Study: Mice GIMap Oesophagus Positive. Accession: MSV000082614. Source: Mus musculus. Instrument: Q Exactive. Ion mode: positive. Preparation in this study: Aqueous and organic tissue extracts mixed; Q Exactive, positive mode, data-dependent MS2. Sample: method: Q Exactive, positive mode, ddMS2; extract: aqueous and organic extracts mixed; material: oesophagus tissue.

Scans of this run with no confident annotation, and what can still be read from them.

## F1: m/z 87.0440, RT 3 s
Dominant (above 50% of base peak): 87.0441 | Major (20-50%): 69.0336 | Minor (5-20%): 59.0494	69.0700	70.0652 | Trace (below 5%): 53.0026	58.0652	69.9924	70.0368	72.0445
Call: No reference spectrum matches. No formula scored well. Mass differences fit H2O to 69.0336, CO to 59.0494. Low-mass fragments fit 69.0336 C4H5O+, 59.0494 C3H7O+.

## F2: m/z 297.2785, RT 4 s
Dominant (above 50% of base peak): 55.0546 [C4H7+]	57.0702 [C4H9+]	67.0544 [C5H7+]	69.0700 [C5H9+]	81.0699 [C6H9+]	83.0855 [C6H11+]	93.0699 [C7H9+]	95.0855 [C7H11+] | Major (20-50%): 71.0856 [C5H11+]	79.0543 [C6H7+]	97.1012 [C7H13+]	107.0855 [C8H11+ loss of C11H26O2]	109.1012 [C8H13+ loss of C11H24O2]	121.1012	135.1167 [C10H15+ loss of C9H22O2]	247.2420 [C18H31+ loss of CH6O2]	265.2529 [C18H33O+ loss of CH4O]	279.2321
Call: Tentatively the lipid FA 18:1 methyl ester (C19H36O2, [M+H]+).

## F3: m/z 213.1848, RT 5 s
Dominant (above 50% of base peak): 55.0546 [C4H7+ loss of C9H18O2]	69.0700 [C5H9+ loss of C8H16O2]	83.0855 [C6H11+ loss of C7H14O2]	88.0757	95.0855 [C7H11+ loss of C6H14O2] | Major (20-50%): 57.0702 [C4H9+ loss of C9H16O2]	67.0544 [C5H7+ loss of C8H18O2]	71.0856 [C5H11+ loss of C8H14O2]	79.0543 [C6H7+ loss of C7H18O2]	81.0699 [C6H9+ loss of C7H16O2]	93.0699 [C7H9+ loss of C6H16O2]	97.1012 [C7H13+ loss of C6H12O2]	107.0856 [C8H11+ loss of C5H14O2]	121.1012	135.1167 [C10H15+ loss of C3H10O2]	213.1848 [C13H25O2+ (precursor)] | Minor (5-20%): 97.0649 [C6H9O+ loss of C7H16O]	177.1637 [C13H21+ loss of 2 H2O]
Call: The ion is C13H25O2+.

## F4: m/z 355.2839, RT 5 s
Dominant (above 50% of base peak): 67.0544 [C5H7+]	81.0699 [C6H9+]	95.0856 [C7H11+]	263.2371 [C18H31O+ loss of C3H8O3] | Major (20-50%): 55.0546 [C4H7+]	57.0702 [C4H9+]	69.0700 [C5H9+]	71.0855 [C5H11+]	79.0543 [C6H7+]	83.0855 [C6H11+]	93.0699 [C7H9+]	107.0854 [C8H11+]	109.1013 [C8H13+]	121.1011	123.1168 [C9H15+]	245.2266 [C18H29+ loss of C3H10O4]	337.2738 [C21H37O3+ loss of H2O]	355.2867 [C21H39O4+ (precursor)]
Call: Ion C21H39O4+, likely [M+H]+ of C21H38O4; structure open.

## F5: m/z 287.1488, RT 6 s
Dominant (above 50% of base peak): 113.0597 [C6H9O2+ loss of C8H14O4] | Minor (5-20%): 69.0336 [C4H5O+] | Trace (below 5%): 57.0701	67.0541	69.0699	79.0543	81.0698	95.0854	105.0701 [C8H9+ loss of C6H14O6]	107.0856	108.0445	109.1011	119.0857	121.1012	133.1012	139.0058	174.9616	269.2252
Call: Tentatively C=C(C)C(=O)OCCOCCOCCOC(=O)C(=C)C (C14H22O6, [M+H]+). Class: Carboxylic acids and derivatives.
Candidates for C14H22O6 [M+H]+, with the chance of each: C=C(C)C(=O)OCCOCCOCCOC(=O)C(=C)C: 55%; none of these: 45%

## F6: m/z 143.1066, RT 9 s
Dominant (above 50% of base peak): 55.0545 [C4H7+ loss of C4H8O2]	69.0699 [C5H9+ loss of C3H6O2]	73.0284 [C3H5O2+ loss of C5H10]	143.1067 [C8H15O2+ (precursor)] | Major (20-50%): 55.0181 [C3H3O+ loss of C5H12O]	57.0702 [C4H9+ loss of C4H6O2]	69.0336 [C4H5O+ loss of C4H10O]	72.0808	79.0542 [C6H7+ loss of C2H8O2]	81.0698 [C6H9+ loss of C2H6O2]	83.0491 [C5H7O+ loss of C3H8O]	83.0854 [C6H11+ loss of C2H4O2]	102.0914	125.0959 [C8H13O+ loss of H2O] | Minor (5-20%): 97.0284	97.0647 [C6H9O+ loss of C2H6O]	97.1011 [C7H13+ loss of CH2O2]	125.0232
Call: Ion C8H15O2+, likely [M+H]+ of C8H14O2; structure open. Class: Lactones.
Candidates for C8H14O2 [M+H]+, with the chance of each: gamma-Octanolactone, CCCCC1CCC(=O)O1: 21%; CCCC1CCCC(=O)O1: 15%; 5-butan-2-yloxolan-2-one, CCC(C)C1CCC(=O)O1: 3%; none of these: 61%

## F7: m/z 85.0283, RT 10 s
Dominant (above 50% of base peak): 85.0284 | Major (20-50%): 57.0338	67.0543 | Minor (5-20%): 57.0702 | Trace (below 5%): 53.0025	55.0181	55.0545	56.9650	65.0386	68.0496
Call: The ion is C4H5O2+. May be an in-source fragment.

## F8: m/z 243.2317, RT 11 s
Dominant (above 50% of base peak): 57.0702 [C4H9+ loss of C11H22O2]	67.0545 [C5H7+ loss of C10H24O2]	81.0699 [C6H9+ loss of C9H22O2]	95.0856 [C7H11+ loss of C8H20O2] | Major (20-50%): 55.0546 [C4H7+ loss of C11H24O2]	69.0699 [C5H9+ loss of C10H22O2]	71.0856 [C5H11+ loss of C10H20O2]	83.0857 [C6H11+ loss of C9H20O2]	91.0542	93.0698 [C7H9+ loss of C8H22O2]	105.0700	109.1011 [C8H13+ loss of C7H18O2]	123.0803	131.0856	133.1012	147.1168	187.1483	243.2327 [C15H31O2+ (precursor)]
Call: [M+H]+ of C15H30O2; a weak lead is Pentadecanoic acid, CCCCCCCCCCCCCCC(=O)O or something close to it. Class: Fatty Acyls.
Candidates for C15H30O2 [M+H]+, with the chance of each: Pentadecanoic acid, CCCCCCCCCCCCCCC(=O)O: 17%; none of these: 83%

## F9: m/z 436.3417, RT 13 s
Dominant (above 50% of base peak): 149.0232 [C8H5O3+] | Minor (5-20%): 57.0701 [C4H9+]	71.0855 [C5H11+]	167.0338 [C8H7O4+] | Trace (below 5%): 279.1588
Call: Ion C26H46NO4+, likely [M+NH4]+ of C26H42O4; structure open. Class: Benzene and substituted derivatives.
Candidates for C26H42O4 [M+NH4]+, with the chance of each: Dinonyl phthalate, CCCCCCCCCOC(=O)c1ccccc1C(=O)OCCCCCCCCC: 11%; Octyl decyl phthalate, CCCCCCCCCCOC(=O)c1ccccc1C(=O)OCCCCCCCC: 5%; 1-O-heptyl 2-O-undecyl benzene-1,2-dicarboxylate, CCCCCCCCCCCOC(=O)c1ccccc1C(=O)OCCCCCCC: 4%; bis(2-ethylheptyl) benzene-1,2-dicarboxylate, CCCCCC(CC)COC(=O)c1ccccc1C(=O)OCC(CC)CCCCC: 3%; none of these: 77%

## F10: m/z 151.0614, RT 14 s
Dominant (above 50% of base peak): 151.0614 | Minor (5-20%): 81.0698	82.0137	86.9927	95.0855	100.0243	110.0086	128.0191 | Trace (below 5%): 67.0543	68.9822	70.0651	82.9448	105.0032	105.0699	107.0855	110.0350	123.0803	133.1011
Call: Ion C6H7N4O+, likely [M+H]+ of C6H6N4O; structure open.

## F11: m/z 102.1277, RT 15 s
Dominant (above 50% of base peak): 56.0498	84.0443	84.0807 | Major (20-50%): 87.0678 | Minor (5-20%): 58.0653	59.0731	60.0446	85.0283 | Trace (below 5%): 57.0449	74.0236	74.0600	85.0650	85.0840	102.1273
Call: Ion C6H16N+, likely [M+H]+ of C6H15N; structure open.

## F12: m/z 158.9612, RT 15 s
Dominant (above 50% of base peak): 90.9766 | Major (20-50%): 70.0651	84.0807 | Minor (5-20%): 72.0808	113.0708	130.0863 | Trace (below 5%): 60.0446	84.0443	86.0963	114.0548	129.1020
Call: Probably not a sample metabolite as such: iron adduct ion, FeC3H5NO3+. A better scan would help confirm this.

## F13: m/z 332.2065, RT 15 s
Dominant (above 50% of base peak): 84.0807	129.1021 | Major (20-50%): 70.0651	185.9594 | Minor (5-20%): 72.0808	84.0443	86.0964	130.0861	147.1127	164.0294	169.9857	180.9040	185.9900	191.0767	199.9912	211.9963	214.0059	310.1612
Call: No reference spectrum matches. No formula scored well. Low-mass fragments fit 147.1127 C6H15N2O2+, 130.0861 C6H12NO2+, 129.1021 C6H13N2O+, 86.0964 C5H12N+, 84.0807 C5H10N+, 84.0443 C4H6NO+, 72.0808 C4H10N+, 70.0651 C4H8N+. Commonly read as 86.0964 (leucine or isoleucine immonium), 84.0807 (lysine or pipecolate immonium), 84.0443 (glutamate or glutamine fragment), though other structures fit.

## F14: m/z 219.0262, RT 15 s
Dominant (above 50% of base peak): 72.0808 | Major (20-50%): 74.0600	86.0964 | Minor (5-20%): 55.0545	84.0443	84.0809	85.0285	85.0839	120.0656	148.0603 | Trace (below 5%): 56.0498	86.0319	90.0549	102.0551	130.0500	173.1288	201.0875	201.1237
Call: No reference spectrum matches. No formula scored well. Low-mass fragments fit 85.0285 C4H5O2+, 84.0443 C4H6NO+, 74.0600 C3H8NO+.

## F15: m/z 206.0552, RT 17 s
Dominant (above 50% of base peak): 146.9817 [C2H5NaO4P+ loss of C3H9N] | Major (20-50%): 86.0964 [C5H12N+ loss of H2NaO4P]	206.0558 [C5H14NNaO4P+ (precursor)] | Minor (5-20%): 174.0137 | Trace (below 5%): 62.9820	71.0730	85.0285	87.0323
Call: Likely Phosphocholine, C[N+](C)(C)CCOP(=O)([O-])O (C5H14NO4P, [M+Na]+). Class: Organic phosphoric acids and derivatives.
Candidates for C5H14NO4P [M+Na]+, with the chance of each: Phosphocholine, C[N+](C)(C)CCOP(=O)([O-])O: 89%; none of these: 11%

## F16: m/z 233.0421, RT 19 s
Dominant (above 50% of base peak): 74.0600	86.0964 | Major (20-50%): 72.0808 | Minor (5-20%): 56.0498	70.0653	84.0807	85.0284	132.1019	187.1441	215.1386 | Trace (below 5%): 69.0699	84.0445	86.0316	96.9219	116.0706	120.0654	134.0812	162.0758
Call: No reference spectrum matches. No formula scored well. Low-mass fragments fit 85.0284 C4H5O2+, 84.0807 C5H10N+, 74.0600 C3H8NO+, 72.0808 C4H10N+, 70.0653 C4H8N+, 56.0498 C3H6N+.

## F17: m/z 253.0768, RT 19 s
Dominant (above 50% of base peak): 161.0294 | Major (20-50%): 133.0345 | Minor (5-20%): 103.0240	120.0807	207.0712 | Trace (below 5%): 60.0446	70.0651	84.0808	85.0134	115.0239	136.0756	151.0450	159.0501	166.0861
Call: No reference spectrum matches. No formula scored well. Mass differences fit CH2O2 to 207.0712. Low-mass fragments fit 120.0807 C8H10N+.

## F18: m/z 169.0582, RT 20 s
Dominant (above 50% of base peak): 151.0477 [C5H8N2NaO2+ loss of H2O] | Major (20-50%): 152.0318 [C5H7NNaO3+ loss of NH3] | Minor (5-20%): 81.0697	124.0370 [C4H7NNaO2+ loss of CH3NO]	152.0699	169.0586 [C5H10N2NaO3+ (precursor)] | Trace (below 5%): 67.0542	70.0650 [C4H8N+ loss of CH2NNaO3]	95.0855	109.0648	110.0598	121.0841	123.0803	133.0341	134.0597	151.0737
Call: Likely Glutamine, NC(=O)CCC(N)C(=O)O (C5H10N2O3, [M+Na]+). Class: Carboxylic acids and derivatives.
Candidates for C5H10N2O3 [M+Na]+, with the chance of each: Glutamine, NC(=O)CCC(N)C(=O)O: 90%; none of these: 10%

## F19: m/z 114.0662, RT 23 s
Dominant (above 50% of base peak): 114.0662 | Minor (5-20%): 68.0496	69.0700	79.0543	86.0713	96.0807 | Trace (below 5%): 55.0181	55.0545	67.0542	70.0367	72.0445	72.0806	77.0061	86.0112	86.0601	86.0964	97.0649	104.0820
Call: The ion is C4H8N3O+. A better scan would help confirm this.

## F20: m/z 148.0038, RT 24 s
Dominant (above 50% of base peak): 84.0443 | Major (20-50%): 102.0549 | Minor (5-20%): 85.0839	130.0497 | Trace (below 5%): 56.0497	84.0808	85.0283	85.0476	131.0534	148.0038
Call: The ion is C2H7NNaO3S+. Another ion of the same compound would help confirm this. Much of the strong signal is not assigned to this ion.

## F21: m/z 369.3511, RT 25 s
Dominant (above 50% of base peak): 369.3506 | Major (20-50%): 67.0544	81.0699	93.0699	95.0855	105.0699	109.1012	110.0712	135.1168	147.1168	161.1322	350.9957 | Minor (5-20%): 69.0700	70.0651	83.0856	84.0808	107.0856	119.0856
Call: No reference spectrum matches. No formula scored well. Low-mass fragments fit 161.1322 C12H17+, 147.1168 C11H15+, 135.1168 C10H15+, 119.0856 C9H11+, 110.0712 C5H8N3+, 109.1012 C8H13+, 107.0856 C8H11+, 105.0699 C8H9+, 95.0855 C7H11+, 93.0699 C7H9+, 84.0808 C5H10N+, 83.0856 C6H11+, 81.0699 C6H9+, 70.0651 C4H8N+, 69.0700 C5H9+, 67.0544 C5H7+. Commonly read as 110.0712 (histidine immonium), 84.0808 (lysine or pipecolate immonium), 70.0651 (proline immonium), though other structures fit.

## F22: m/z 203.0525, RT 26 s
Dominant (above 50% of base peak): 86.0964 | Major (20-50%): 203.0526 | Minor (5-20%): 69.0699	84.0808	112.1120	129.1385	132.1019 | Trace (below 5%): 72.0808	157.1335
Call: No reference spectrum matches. No formula scored well.

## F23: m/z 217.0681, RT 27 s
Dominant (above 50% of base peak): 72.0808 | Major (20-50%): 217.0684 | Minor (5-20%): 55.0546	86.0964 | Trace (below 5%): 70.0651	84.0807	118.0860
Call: Reads as inorganic or metal-containing ion. A better scan would help confirm this.

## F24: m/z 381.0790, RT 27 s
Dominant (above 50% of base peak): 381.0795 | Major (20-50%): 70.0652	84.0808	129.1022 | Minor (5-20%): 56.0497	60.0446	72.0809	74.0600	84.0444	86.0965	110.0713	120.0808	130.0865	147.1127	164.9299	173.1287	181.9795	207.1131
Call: Reads as inorganic or metal-containing ion. A better scan would help confirm this.

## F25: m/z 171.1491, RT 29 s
Dominant (above 50% of base peak): 72.0444 [C3H6NO+ loss of C6H13N]	86.0964 [C5H12N+ loss of C4H7NO]	89.0709 [C3H9N2O+ loss of C6H10]	171.1492 [C9H19N2O+ (precursor)] | Major (20-50%): 55.0545 [C4H7+ loss of C5H12N2O]	69.0700 [C5H9+ loss of C4H10N2O]	72.0808 [C4H10N+ loss of C5H9NO]	83.0855 [C6H11+ loss of C3H8N2O] | Minor (5-20%): 67.0543 [C5H7+ loss of C4H12N2O]	79.0542 [C6H7+ loss of C3H12N2O]	83.0490 [C5H7O+ loss of C4H12N2]	93.0698 [C7H9+ loss of C2H10N2O]	97.0648 [C6H9O+ loss of C3H10N2]	107.0855 [C8H11+ loss of CH8N2O]	111.0804 [C7H11O+ loss of C2H8N2]	125.0964 [C8H13O+ loss of CH6N2]	143.1178 [C7H15N2O+ loss of C2H4]	153.0909
Call: Ion C9H19N2O+, likely [M+H]+ of C9H18N2O; structure open.
Candidates for C9H18N2O [M+H]+, with the chance of each: 3-Cyclohexyl-1,1-dimethylurea, CN(C)C(=O)NC1CCCCC1: 14%; [(E)-hex-2-enyl] N,N-dimethylcarbamimidate, CCCC=CCOC(=N)N(C)C: 4%; none of these: 82%
